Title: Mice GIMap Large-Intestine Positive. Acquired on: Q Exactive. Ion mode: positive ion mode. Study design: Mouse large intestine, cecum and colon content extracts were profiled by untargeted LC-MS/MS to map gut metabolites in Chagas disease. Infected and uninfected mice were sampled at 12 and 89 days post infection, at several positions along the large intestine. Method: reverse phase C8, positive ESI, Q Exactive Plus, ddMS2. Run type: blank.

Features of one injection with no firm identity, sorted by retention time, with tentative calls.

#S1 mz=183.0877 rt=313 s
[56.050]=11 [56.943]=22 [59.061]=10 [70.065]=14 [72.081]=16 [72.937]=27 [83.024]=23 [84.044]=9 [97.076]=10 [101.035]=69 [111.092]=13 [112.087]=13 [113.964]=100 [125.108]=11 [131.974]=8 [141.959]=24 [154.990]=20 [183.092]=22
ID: Fragments with one fitting formula: 112.087 C5H10N3+, 111.092 C6H11N2+, 101.035 C3H5N2O2+, 97.076 C5H9N2+, 84.044 C4H6NO+, 83.024 C3H3N2O+, 72.081 C4H10N+, 70.065 C4H8N+, 59.061 C2H7N2+, 56.050 C3H6N+. Formula: undetermined. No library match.

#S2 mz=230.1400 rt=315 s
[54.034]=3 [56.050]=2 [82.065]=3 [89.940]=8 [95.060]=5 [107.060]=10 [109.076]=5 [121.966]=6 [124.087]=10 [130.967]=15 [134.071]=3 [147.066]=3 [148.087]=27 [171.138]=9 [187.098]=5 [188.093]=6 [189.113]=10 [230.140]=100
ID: Tentative composition C12H16N5+.
Annotated peaks: 54.034 = C3H4N+ loss of C9H12N4; 56.050 = C3H6N+ loss of C9H10N4; 82.065 = C5H8N+ loss of C7H8N4; 95.060 = C5H7N2+ loss of C7H9N3; 107.060 = C6H7N2+ loss of C6H9N3; 109.076 = C6H9N2+ loss of C6H7N3; 124.087 = C6H10N3+ loss of C6H6N2; 134.071 = C7H8N3+ loss of C5H8N2; 147.066 = C7H7N4+ loss of C5H9N; 148.087 = C8H10N3+ loss of C4H6N2; 187.098 = C10H11N4+ loss of C2H5N; 188.093 = C9H10N5+ loss of C3H6; 189.113 = C10H13N4+ loss of C2H3N; 230.140 = C12H16N5+ precursor

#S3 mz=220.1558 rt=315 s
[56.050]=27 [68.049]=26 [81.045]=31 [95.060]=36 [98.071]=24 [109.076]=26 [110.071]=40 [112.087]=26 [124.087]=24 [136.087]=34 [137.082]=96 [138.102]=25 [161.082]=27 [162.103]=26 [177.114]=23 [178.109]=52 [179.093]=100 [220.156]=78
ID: Tentative composition C11H18N5+.
Annotated peaks: 56.050 = C3H6N+ loss of C8H12N4; 68.049 = C4H6N+ loss of C7H12N4; 81.045 = C4H5N2+ loss of C7H13N3; 95.060 = C5H7N2+ loss of C6H11N3; 98.071 = C4H8N3+ loss of C7H10N2; 109.076 = C6H9N2+ loss of C5H9N3; 110.071 = C5H8N3+ loss of C6H10N2; 112.087 = C5H10N3+ loss of C6H8N2; 124.087 = C6H10N3+ loss of C5H8N2; 136.087 = C7H10N3+ loss of C4H8N2; 137.082 = C6H9N4+ loss of C5H9N; 138.102 = C7H12N3+ loss of C4H6N2; 161.082 = C8H9N4+ loss of C3H9N; 162.103 = C9H12N3+ loss of C2H6N2; 178.109 = C8H12N5+ loss of C3H6; 220.156 = C11H18N5+ precursor

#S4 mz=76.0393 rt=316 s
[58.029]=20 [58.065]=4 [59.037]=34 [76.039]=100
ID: Ion C2H6NO2+, likely [M+H]+ of C2H5NO2; structure open.
Annotated peaks: 58.029 = C2H4NO+ loss of H2O; 76.039 = C2H6NO2+ precursor
Candidates for C2H5NO2 [M+H]+, with the chance of each: aci-nitroethane, CC=[N+]([O-])O, p=22%; Acetohydroxamic acid, CC(=O)NO, p=11%; N-hydroxy-N-methylformamide, CN(O)C=O, p=4%; N-methoxymethanimine oxide, C=[N+]([O-])OC, p=3%; none of these, p=60%

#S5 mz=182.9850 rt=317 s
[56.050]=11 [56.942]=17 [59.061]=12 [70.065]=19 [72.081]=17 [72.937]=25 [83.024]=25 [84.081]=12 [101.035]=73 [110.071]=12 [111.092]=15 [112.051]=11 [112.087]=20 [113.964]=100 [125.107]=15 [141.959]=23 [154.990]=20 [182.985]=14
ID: Probably not a sample metabolite as such: iron adduct ion, FeC5H7N2O2+.

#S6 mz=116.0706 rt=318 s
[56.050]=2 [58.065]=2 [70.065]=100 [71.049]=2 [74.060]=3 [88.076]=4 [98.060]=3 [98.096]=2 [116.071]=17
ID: Likely Proline, O=C(O)C1CCCN1 (C5H9NO2, [M+H]+). Likely class: Carboxylic acids and derivatives.
Annotated peaks: 70.065 = C4H8N+ pyrrolinium (proline/pyrrolidine immonium); 116.071 = C5H10NO2+ precursor
Candidates for C5H9NO2 [M+H]+, with the chance of each: Proline, O=C(O)C1CCCN1, p=81%; none of these, p=19%

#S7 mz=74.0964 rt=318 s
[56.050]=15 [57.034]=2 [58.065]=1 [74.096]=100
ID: Tentative composition C4H12N+.

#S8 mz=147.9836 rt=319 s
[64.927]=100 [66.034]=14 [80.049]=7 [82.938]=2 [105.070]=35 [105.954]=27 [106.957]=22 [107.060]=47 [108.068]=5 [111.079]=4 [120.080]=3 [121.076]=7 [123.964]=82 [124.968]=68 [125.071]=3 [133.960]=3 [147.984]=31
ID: Likely inorganic or metal-containing ion. This scan alone may not settle the call.

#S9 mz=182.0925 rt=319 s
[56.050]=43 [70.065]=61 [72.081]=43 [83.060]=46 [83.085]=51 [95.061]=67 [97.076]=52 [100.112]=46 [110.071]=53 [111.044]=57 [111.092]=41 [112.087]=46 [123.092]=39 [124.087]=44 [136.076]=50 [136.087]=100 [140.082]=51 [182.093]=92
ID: Tentative composition C8H12N3O2+.
Annotated peaks: 56.050 = C3H6N+ loss of C5H6N2O2; 70.065 = C4H8N+ loss of C4H4N2O2; 72.081 = C4H10N+ loss of C4H2N2O2; 83.060 = C4H7N2+ loss of C4H5NO2; 83.085 = C6H11+ loss of C2HN3O2; 95.061 = C5H7N2+ loss of C3H5NO2; 97.076 = C5H9N2+ loss of C3H3NO2; 110.071 = C5H8N3+ loss of C3H4O2; 111.044 = C6H7O2+ loss of C2H5N3; 111.092 = C6H11N2+ loss of C2HNO2; 112.087 = C5H10N3+ loss of C3H2O2; 123.092 = C7H11N2+ loss of CHNO2; 124.087 = C6H10N3+ loss of C2H2O2; 136.087 = C7H10N3+ loss of CH2O2; 140.082 = C6H10N3O+ loss of C2H2O; 182.093 = C8H12N3O2+ precursor

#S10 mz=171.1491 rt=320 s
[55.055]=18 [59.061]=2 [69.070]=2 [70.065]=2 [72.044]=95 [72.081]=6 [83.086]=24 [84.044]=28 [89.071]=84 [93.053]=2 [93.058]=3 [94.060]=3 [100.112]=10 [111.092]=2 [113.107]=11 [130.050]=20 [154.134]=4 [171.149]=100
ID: Ion C9H19N2O+, likely [M+H]+ of C9H18N2O; structure open.
Annotated peaks: 55.055 = C4H7+ loss of C5H12N2O; 72.044 = C3H6NO+ loss of C6H13N; 72.081 = C4H10N+ loss of C5H9NO; 83.086 = C6H11+ loss of C3H8N2O; 84.044 = C4H6NO+ loss of C5H13N; 89.071 = C3H9N2O+ loss of C6H10; 100.112 = C6H14N+ loss of C3H5NO; 113.107 = C6H13N2+ loss of C3H6O; 171.149 = C9H19N2O+ precursor
Candidates for C9H18N2O [M+H]+, with the chance of each: 3-Cyclohexyl-1,1-dimethylurea, CN(C)C(=O)NC1CCCCC1, p=45%; none of these, p=55%

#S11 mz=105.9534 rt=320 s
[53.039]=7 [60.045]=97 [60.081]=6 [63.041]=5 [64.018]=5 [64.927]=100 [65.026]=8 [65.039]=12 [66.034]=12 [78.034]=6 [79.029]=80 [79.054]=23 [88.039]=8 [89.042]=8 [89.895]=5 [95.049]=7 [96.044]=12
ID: Formula: undetermined. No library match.

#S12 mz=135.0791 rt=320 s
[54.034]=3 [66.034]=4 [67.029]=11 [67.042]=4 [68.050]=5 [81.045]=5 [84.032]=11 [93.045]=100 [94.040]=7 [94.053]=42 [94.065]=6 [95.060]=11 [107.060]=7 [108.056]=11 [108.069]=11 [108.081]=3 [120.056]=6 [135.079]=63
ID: Losses from the precursor: HCN to 108.069. Fragments with one fitting formula: 120.056 C6H6N3+, 108.056 C5H6N3+, 107.060 C6H7N2+, 95.060 C5H7N2+, 94.065 C6H8N+, 94.040 C4H4N3+, 93.045 C5H5N2+, 67.029 C3H3N2+. Formula: undetermined. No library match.

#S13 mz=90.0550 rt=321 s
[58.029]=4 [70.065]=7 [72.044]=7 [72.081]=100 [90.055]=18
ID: Ion formula C3H8NO2+; adduct and structure open. Some main peaks are unassigned, so the spectrum may be mixed.

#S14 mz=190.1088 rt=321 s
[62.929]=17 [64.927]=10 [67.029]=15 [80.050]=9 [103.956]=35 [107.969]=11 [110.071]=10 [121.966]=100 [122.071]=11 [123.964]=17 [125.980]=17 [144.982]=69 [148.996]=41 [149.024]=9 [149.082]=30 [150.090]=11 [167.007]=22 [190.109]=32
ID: Ion formula C9H12N5+; adduct and structure open. This scan alone may not settle the call. Some main peaks are unassigned, so the spectrum may be mixed.

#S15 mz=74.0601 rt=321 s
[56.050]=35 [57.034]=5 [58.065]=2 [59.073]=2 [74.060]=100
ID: [M+H]+ of C3H7NO; best candidate, uncertain: Aminoacetone, CC(=O)CN.
Annotated peaks: 56.050 = C3H6N+ loss of H2O; 57.034 = C3H5O+ loss of NH3; 74.060 = C3H8NO+ precursor
Candidates for C3H7NO [M+H]+, with the chance of each: Aminoacetone, CC(=O)CN, p=52%; none of these, p=48%
